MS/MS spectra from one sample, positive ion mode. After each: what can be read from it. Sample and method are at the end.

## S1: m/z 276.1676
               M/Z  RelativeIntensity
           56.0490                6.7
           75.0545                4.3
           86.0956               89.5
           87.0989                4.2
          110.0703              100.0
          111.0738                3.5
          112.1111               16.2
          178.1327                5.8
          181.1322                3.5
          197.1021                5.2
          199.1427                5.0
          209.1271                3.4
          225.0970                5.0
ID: Small ions: 112.1111 C7H14N+, 110.0703 C5H8N3+, 86.0956 C5H12N+, 56.0490 C3H6N+. Possible markers: 110.0703 (histidine immonium), 86.0956 (leucine or isoleucine immonium). Formula: undetermined. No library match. Retention time: 517 s.

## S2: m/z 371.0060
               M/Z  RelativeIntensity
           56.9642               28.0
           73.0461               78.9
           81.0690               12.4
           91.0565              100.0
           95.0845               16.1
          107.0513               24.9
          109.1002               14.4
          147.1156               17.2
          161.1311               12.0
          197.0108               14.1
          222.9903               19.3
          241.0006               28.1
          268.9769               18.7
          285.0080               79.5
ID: Small ions: 161.1311 C12H17+, 147.1156 C11H15+, 109.1002 C8H13+, 95.0845 C7H11+, 81.0690 C6H9+. Formula: undetermined. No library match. Retention time: 479 s.

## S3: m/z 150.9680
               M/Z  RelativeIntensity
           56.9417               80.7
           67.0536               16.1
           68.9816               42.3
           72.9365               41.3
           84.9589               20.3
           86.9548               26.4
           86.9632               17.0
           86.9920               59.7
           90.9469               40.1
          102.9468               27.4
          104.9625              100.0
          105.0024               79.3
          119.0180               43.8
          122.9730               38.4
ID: Reads as iron adduct ion (FeC2H7O4+). Retention time: 486 s.

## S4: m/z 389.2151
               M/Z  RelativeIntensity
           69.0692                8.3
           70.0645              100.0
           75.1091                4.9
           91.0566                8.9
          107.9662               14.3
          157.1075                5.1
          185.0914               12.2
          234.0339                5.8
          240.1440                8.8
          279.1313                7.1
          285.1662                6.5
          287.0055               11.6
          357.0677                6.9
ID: Small ions: 157.1075 C6H13N4O+, 70.0645 C4H8N+, 69.0692 C5H9+. Possible markers: 70.0645 (proline immonium). Formula: undetermined. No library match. Retention time: 498 s.

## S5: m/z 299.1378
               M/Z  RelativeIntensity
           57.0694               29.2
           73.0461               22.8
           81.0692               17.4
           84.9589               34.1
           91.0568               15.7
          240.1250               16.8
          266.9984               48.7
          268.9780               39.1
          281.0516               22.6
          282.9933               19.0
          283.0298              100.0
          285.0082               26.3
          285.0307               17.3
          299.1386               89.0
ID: Best ion formula, uncertain: C17H19N2O3+. The call may need more than this one scan. Retention time: 516 s.

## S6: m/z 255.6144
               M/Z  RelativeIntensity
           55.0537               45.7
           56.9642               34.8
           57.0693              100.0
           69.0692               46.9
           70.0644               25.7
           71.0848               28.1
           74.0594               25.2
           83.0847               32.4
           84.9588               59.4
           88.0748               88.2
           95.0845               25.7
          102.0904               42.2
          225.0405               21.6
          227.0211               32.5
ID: Small ions: 55.0537 C4H7+. Formula: undetermined. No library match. Retention time: 491 s.

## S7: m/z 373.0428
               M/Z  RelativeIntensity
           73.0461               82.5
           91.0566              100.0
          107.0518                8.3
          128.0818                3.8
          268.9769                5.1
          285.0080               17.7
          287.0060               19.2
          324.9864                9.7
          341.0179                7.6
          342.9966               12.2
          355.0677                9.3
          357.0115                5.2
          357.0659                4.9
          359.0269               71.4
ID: Reads as siloxane background ion. Retention time: 491 s.

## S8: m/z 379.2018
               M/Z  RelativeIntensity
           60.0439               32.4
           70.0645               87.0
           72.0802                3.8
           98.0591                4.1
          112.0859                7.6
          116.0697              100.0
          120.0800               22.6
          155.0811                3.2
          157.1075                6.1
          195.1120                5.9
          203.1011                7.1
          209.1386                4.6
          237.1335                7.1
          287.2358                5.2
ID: Small ions: 157.1075 C6H13N4O+, 120.0800 C8H10N+, 116.0697 C5H10NO2+, 112.0859 C5H10N3+, 70.0645 C4H8N+, 60.0439 C2H6NO+. Possible markers: 120.0800 (phenylalanine immonium), 70.0645 (proline immonium). Formula: undetermined. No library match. Retention time: 503 s.

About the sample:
Organism: Homo sapiens
Acquired on: Orbitrap Fusion Lumos
This injection: extract: cold ethanol protein precipitation; method: C18 HSS T3, positive mode; group: suite 3 material A; material: plasma (NIST RM 8231 suite)
Project: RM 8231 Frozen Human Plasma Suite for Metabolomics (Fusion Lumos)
